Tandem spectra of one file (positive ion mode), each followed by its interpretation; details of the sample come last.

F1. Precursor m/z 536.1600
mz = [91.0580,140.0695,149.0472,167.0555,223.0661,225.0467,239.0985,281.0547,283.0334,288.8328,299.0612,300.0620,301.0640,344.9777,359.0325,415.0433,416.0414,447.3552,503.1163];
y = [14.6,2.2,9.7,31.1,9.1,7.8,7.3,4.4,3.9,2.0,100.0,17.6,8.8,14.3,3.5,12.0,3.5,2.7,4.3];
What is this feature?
Likely siloxane background ion. Confidence 0.95. Retention time: 94 s.

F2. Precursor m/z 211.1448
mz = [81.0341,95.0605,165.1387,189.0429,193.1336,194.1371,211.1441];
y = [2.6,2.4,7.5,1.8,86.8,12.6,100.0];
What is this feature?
[M+H]+ of C11H18N2O2; best candidate, uncertain: 8-(1H-imidazol-5-yl)octanoic acid, O=C(O)CCCCCCCc1cnc[nH]1. Confidence 0.52. Retention time: 102 s.
Chance of each structure for C11H18N2O2 [M+H]+: 8-(1H-imidazol-5-yl)octanoic acid, O=C(O)CCCCCCCc1cnc[nH]1, p=0.52; none of these, p=0.48
Fragment ions: m/z 165.1387 C10H17N2+ loss of CH2O2; m/z 193.1336 C11H17N2O+ loss of H2O; m/z 211.1441 C11H19N2O2+ (precursor)

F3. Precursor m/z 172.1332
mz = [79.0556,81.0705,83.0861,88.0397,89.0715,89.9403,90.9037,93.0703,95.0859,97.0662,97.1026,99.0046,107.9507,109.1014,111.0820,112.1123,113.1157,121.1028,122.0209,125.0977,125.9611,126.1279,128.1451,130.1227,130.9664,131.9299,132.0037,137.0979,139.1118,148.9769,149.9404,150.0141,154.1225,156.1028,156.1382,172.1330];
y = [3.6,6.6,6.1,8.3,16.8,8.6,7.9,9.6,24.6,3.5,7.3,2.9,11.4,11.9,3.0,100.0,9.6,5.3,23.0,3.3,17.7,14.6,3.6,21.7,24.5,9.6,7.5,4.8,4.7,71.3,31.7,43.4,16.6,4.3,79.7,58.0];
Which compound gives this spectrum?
C9H18NO2+; most likely C9H17NO2 as [M+H]+. No structure assigned. Retention time: 98 s.

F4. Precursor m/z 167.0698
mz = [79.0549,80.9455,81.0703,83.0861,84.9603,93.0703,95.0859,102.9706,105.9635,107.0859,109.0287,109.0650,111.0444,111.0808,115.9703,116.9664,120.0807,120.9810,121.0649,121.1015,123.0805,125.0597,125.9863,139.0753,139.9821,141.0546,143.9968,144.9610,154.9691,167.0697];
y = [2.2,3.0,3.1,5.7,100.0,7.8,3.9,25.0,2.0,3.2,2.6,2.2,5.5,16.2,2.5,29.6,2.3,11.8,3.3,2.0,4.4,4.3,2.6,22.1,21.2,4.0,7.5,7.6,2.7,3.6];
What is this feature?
Composition C9H11O3+; not identified further. Much of the strong signal is not assigned to this ion. Retention time: 101 s.

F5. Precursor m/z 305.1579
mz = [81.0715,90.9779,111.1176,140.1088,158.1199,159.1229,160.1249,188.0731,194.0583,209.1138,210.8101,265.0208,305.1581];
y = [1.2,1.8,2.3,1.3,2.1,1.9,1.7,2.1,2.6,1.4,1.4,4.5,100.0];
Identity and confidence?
Ion formula probably C12H26NaO7+. Another ion of the same compound would help confirm this. Retention time: 95 s.

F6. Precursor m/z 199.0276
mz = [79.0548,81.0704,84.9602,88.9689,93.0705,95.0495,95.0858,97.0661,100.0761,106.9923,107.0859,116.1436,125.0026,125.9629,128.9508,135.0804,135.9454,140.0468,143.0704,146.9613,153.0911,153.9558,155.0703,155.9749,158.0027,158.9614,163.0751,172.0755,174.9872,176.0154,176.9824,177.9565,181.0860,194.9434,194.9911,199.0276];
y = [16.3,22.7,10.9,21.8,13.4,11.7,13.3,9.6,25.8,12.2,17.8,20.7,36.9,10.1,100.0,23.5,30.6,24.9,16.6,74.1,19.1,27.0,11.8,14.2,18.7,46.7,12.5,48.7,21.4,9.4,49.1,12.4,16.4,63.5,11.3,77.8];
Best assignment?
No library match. No confident formula. Low-mass fragments fit 95.0495 C6H7O+, 79.0548 C6H7+. Retention time: 104 s.

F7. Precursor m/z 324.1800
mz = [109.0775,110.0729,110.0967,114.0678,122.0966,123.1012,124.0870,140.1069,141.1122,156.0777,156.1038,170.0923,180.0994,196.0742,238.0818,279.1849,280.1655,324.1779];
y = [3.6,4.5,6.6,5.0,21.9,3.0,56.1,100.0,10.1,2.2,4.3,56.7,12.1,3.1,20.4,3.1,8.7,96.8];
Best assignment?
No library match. No confident formula. Low-mass fragments fit 140.1069 C8H14NO+, 124.0870 C6H10N3+, 122.0966 C8H12N+, 110.0967 C7H12N+. Retention time: 99 s.

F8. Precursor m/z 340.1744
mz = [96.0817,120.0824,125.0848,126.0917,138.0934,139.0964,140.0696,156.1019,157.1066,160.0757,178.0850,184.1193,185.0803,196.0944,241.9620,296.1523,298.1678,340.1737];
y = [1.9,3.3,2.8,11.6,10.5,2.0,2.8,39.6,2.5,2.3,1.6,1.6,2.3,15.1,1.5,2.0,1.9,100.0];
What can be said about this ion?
Ion formula probably C15H27NNaO6+. Confidence 0.73. Retention time: 96 s.
Fragment ions: m/z 96.0817 C6H10N+; m/z 126.0917 C7H12NO+; m/z 156.1019 C8H14NO2+ loss of C7H13NaO4; m/z 160.0757 C10H10NO+ loss of C5H17NaO5; m/z 178.0850 C8H13NNaO2+ loss of C7H14O4; m/z 185.0803 C9H13O4+ loss of C6H14NNaO2; m/z 196.0944 C8H15NNaO3+ loss of C7H12O3; m/z 340.1737 C15H27NNaO6+ (precursor)

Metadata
Study organism: Homo sapiens
Instrument: Q Exactive
Preparation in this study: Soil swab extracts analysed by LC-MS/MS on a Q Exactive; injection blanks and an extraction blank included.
Time: 16 days since placement
Material: soil beneath corpse left hip
Setting: pine forest
Health: post rupture
Treatment: corpse decomposition
Title: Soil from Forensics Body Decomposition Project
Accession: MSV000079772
